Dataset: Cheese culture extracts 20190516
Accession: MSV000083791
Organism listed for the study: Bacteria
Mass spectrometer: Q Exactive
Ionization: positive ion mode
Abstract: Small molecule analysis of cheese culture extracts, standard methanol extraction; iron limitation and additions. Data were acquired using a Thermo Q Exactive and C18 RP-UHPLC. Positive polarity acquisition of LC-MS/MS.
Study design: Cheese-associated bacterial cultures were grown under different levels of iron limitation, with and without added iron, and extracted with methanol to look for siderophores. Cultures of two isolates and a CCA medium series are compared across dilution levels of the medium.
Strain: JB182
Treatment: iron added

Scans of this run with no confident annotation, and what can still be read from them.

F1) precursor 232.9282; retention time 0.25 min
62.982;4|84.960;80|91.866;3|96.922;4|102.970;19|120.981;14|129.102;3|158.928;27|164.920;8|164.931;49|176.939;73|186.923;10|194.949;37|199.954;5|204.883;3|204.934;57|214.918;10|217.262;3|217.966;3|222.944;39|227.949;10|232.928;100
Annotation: Reads as inorganic or metal-containing ion. (p = 0.80)

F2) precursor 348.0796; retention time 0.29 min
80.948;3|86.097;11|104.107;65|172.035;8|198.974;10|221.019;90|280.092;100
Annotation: By mass alone: 104.107 C5H14NO+, 86.097 C5H12N+. Candidate ion formulas, none certain: C15H20NNaO3PS+ (score 0.09, explains 90%). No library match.

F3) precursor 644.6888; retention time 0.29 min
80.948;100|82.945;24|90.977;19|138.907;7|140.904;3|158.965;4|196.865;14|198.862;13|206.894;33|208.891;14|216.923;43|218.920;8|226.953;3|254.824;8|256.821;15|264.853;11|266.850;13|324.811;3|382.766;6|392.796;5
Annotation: Reads as inorganic or metal-containing ion. (p = 0.80)

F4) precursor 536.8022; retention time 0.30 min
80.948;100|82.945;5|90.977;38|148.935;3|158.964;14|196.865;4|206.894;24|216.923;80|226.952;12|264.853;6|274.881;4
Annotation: Reads as inorganic or metal-containing ion. (p = 0.80)

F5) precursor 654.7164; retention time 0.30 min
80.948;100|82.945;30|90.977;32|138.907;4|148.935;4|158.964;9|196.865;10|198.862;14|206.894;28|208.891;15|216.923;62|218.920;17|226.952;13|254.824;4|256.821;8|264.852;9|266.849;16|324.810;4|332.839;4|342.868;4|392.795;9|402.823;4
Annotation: Reads as inorganic or metal-containing ion. (p = 0.80)

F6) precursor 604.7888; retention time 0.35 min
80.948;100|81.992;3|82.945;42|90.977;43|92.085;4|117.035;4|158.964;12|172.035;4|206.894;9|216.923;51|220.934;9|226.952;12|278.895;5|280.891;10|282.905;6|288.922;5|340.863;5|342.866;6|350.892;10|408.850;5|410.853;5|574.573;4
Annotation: Reads as inorganic or metal-containing ion. (p = 0.80)

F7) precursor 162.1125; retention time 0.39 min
56.965;4|60.081;20 <C3H10N+>|74.976;1|84.960;14|85.029;6 <C4H5O2+>|102.055;1 <C4H8NO2+>|102.091;7 <C5H12NO+>|102.970;4|103.039;27 <C4H7O3+>|116.016;1|120.981;3|134.097;1|143.919;1|143.996;2|162.113;100 <C7H16NO3+ precursor>
Annotation: Tentative composition C7H16NO3+. This spectrum alone may not be enough to confirm it. (p = 0.82)

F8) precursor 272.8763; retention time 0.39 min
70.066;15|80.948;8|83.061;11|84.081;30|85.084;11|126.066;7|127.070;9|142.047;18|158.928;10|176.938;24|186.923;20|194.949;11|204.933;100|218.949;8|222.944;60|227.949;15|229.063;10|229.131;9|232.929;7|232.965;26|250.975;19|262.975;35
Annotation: By mass alone: 70.066 C4H8N+. No formula scored well. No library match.

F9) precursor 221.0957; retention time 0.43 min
56.050;6 <C3H6N+>|70.065;5 <C4H8N+>|102.055;3|104.053;29 <C4H10NS+>|127.087;18 <C6H11N2O+>|130.050;6 <C5H8NO3+>|133.032;25 <C5H9O2S+>|150.059;100 <C5H12NO2S+>|161.066;5|170.071;6|173.092;7 <C7H13N2O3+>|175.088;13|179.076;14|180.102;4|193.073;15|202.079;7|221.092;11
Annotation: Tentatively Alanyl-methionine, CSCCC(NC(=O)C(C)N)C(=O)O or a related isomer (C8H16N2O3S, [M+H]+). (p = 0.65).
Chance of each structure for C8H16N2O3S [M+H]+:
  Alanyl-methionine, CSCCC(NC(=O)C(C)N)C(=O)O, p=0.65
  something else, p=0.35

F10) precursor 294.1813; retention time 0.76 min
84.081;100 <C5H10N+>|101.107;6 <C5H13N2+>|120.081;4 <C8H10N+>|129.102;23 <C6H13N2O+>|147.113;9 <C6H15N2O2+>|277.155;8 <C15H21N2O3+>|294.181;14 <C15H24N3O3+ precursor>
Annotation: Tentatively Lysylphenylalanine, NCCCCC(N)C(=O)NC(Cc1ccccc1)C(=O)O or a related isomer (C15H23N3O3, [M+H]+). (p = 0.59).
Chance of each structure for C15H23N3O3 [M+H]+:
  Lysylphenylalanine, NCCCCC(N)C(=O)NC(Cc1ccccc1)C(=O)O, p=0.59
  phenylalanyllysine, NCCCCC(NC(=O)C(N)Cc1ccccc1)C(=O)O, p=0.06
  something else, p=0.35

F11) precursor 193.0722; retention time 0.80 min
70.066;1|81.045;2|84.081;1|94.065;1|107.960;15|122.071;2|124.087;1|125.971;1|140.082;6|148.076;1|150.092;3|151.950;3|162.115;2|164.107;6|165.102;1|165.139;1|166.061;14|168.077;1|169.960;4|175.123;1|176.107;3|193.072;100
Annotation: Tentative composition C8H9N4O2+. This spectrum alone may not be enough to confirm it.

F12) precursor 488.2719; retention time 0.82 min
55.055;4|72.081;100 <C4H10N+>|84.045;12 <C4H6NO+>|84.081;3|86.097;17 <C5H12N+>|102.055;17 <C4H8NO2+>|129.066;25 <C5H9N2O2+>|130.050;4|147.076;10 <C5H11N2O3+>|197.129;18 <C10H17N2O2+>|201.123;18 <C9H17N2O3+>|215.139;83 <C10H19N2O3+>|225.124;10 <C11H17N2O3+>|229.119;30 <C10H17N2O4+>|243.134;40 <C11H19N2O4+>|246.145;16 <C10H20N3O4+>|296.197;5 <C15H26N3O3+>|324.192;14 <C16H26N3O4+>|342.204;10
Annotation: Tentative composition C21H38N5O8+. This spectrum alone may not be enough to confirm it. (p = 0.70)

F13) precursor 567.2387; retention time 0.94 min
70.066;6 <C4H8N+>|84.081;7 <C5H10N+>|86.096;4 <C5H12N+>|91.869;4|138.053;5 <C5H9NNaO2+>|155.043;26 <C4H8N2NaO3+>|217.130;3 <C8H17N4O3+>|225.048;20 <C7H10N2NaO5+>|232.142;9 <C11H19N3NaO+>|233.126;8 <C11H18N2NaO2+>|250.154;8 <C11H21N3NaO2+>|251.137;12 <C11H20N2NaO3+>|252.096;11 <C9H15N3NaO4+>|261.812;3|276.168;49 <C13H23N3NaO2+>|348.154;31 <C15H23N3NaO5+>|365.180;47|435.192;3|453.196;13 <C18H30N4NaO8+>|478.227;28 <C20H33N5NaO7+>|550.212;46 <C22H33N5NaO10+>|567.240;100 <C22H36N6NaO10+ precursor>
Annotation: Tentative composition C22H36N6NaO10+. Another ion of the same compound would help confirm this. (p = 0.71)

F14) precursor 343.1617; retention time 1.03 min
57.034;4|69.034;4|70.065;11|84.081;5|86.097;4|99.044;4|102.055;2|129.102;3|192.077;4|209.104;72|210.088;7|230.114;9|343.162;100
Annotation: By mass alone: 99.044 C5H7O2+, 86.097 C5H12N+, 84.081 C5H10N+, 70.065 C4H8N+, 69.034 C4H5O+, 57.034 C3H5O+. Candidate ion formulas, none certain: C14H23N4O6+ (score 0.19, explains 92%). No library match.

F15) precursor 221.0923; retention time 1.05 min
56.050;5 <C3H6N+>|69.070;6 <C5H9+>|74.061;4 <C3H8NO+>|84.045;5 <C4H6NO+>|84.081;7 <C5H10N+>|91.054;6 <C7H7+>|101.071;13 <C4H9N2O+>|120.081;16 <C8H10N+>|130.065;22 <C9H8N+>|132.045;9 <C8H6NO+>|157.076;11 <C10H9N2+>|158.060;37 <C10H8NO+>|158.096;9|175.087;100 <C10H11N2O+>|176.107;10|186.056;3|203.082;5 <C11H11N2O2+>|204.066;4 <C11H10NO3+>|221.092;26 <C11H13N2O3+ precursor>
Annotation: [M+H]+ of C11H12N2O3; best candidate, uncertain: Oxindolylalanine, NC(CC1C(=O)Nc2ccccc21)C(=O)O. (p = 0.61).
Chance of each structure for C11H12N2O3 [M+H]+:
  Oxindolylalanine, NC(CC1C(=O)Nc2ccccc21)C(=O)O, p=0.61
  O=C(O)C1CC2c3ccccc3NOC2N1, p=0.04
  2-(3-amino-2-oxo-3,4-dihydro-1H-quinolin-4-yl)acetic acid, NC1C(=O)Nc2ccccc2C1CC(=O)O, p=0.04
  O=C(O)C1CC2(O)c3ccccc3NC2N1, p=0.03
  something else, p=0.28

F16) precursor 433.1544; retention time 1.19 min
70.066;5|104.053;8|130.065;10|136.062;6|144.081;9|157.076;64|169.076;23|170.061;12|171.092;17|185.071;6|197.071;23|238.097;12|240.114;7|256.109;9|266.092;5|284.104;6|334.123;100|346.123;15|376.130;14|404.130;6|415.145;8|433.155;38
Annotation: Candidate ion formulas, none certain: C20H25N4O5S+ (score 0.74, explains 89%). The first would be C20H24N4O5S as [M+H]+. If C20H25N4O5S+: assigned ions: 415.145 C20H23N4O4S+, 346.123 C17H20N3O3S+, 334.123 C16H20N3O3S+, 284.104 C15H14N3O3+, 256.109 C14H14N3O2+, 238.097 C14H12N3O+, 171.092 C11H11N2+, 157.076 C10H9N2+, 144.081 C10H10N+, 130.065 C9H8N+, 104.053 C4H10NS+, 70.066 C4H8N+. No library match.

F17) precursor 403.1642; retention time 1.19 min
72.081;5 <C4H10N+>|83.061;51 <C4H7N2+>|84.045;4|86.097;4|104.053;4 <C4H10NS+>|110.071;4|136.076;3|162.076;5 <C6H12NO4+>|166.098;63 <C8H12N3O+>|214.101;100 <C9H16N3OS+>|242.096;42 <C10H16N3O2S+>|403.165;34 <C16H27N4O6S+ precursor>
Annotation: Tentative composition C16H27N4O6S+. Another ion of the same compound would help confirm this. (p = 0.77)

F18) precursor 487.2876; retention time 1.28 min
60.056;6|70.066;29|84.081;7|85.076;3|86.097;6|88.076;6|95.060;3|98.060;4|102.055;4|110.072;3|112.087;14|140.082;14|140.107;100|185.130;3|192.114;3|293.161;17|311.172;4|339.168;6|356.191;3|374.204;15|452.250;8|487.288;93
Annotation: By mass alone: 140.107 C8H14NO+, 140.082 C6H10N3O+, 112.087 C5H10N3+, 88.076 C4H10NO+, 86.097 C5H12N+, 84.081 C5H10N+, 70.066 C4H8N+. Candidate ion formulas, none certain: C21H39N6O7+ (score 0.19, explains 97%). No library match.

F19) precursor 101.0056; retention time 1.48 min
57.988;11|73.011;100 <C3H5S+>|101.006;50 <C4H5OS+ precursor>
Annotation: Tentative composition C4H5OS+. (p = 0.79).
Chance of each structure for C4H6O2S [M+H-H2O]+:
  3-Methylthioacrylic acid, CSC=CC(=O)O, p=0.11
  something else, p=0.89

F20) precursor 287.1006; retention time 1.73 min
56.050;2 <C3H6N+>|84.045;5 <C4H6NO+>|84.081;7 <C5H10N+>|86.097;4 <C5H12N+>|98.960;2|110.071;5|123.053;12 <C4H8N2NaO+>|151.048;9 <C5H8N2NaO2+>|152.032;10 <C5H7NNaO3+>|156.077;5|169.058;7 <C5H10N2NaO3+>|241.974;2|242.079;4 <C12H13NNaO3+>|265.220;3|270.074;19 <C13H13NNaO4+>|270.121;2|287.101;100 <C13H16N2NaO4+ precursor>
Annotation: Likely Phenylacetylglutamine, NC(=O)CCC(NC(=O)Cc1ccccc1)C(=O)O (C13H16N2O4, [M+Na]+). (p = 0.89).
Chance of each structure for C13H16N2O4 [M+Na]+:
  Phenylacetylglutamine, NC(=O)CCC(NC(=O)Cc1ccccc1)C(=O)O, p=0.89
  something else, p=0.11

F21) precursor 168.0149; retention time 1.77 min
74.006;18 <C2H4NS+>|78.967;100 <CH3S2+>|105.963;47|120.012;59 <C3H6NO2S+>|138.055;3|149.953;4|150.988;20 <C4H7O2S2+>
Annotation: Likely S-Methylthiocysteine, CSSCC(N)C(=O)O (C4H9NO2S2, [M+H]+). Class: Carboxylic acids and derivatives. (p = 0.71).
Chance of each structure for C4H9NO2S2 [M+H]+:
  S-Methylthiocysteine, CSSCC(N)C(=O)O, p=0.71
  something else, p=0.29

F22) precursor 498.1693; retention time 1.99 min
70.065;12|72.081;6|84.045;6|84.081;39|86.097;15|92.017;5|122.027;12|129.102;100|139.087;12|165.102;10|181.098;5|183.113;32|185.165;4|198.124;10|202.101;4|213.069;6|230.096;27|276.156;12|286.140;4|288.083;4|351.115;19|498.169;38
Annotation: By mass alone: 165.102 C9H13N2O+, 139.087 C7H11N2O+, 129.102 C6H13N2O+, 86.097 C5H12N+, 84.081 C5H10N+, 84.045 C4H6NO+, 72.081 C4H10N+, 70.065 C4H8N+. Candidate ion formulas, none certain: C25H28N3O6S+ (score 0.47, explains 100%). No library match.
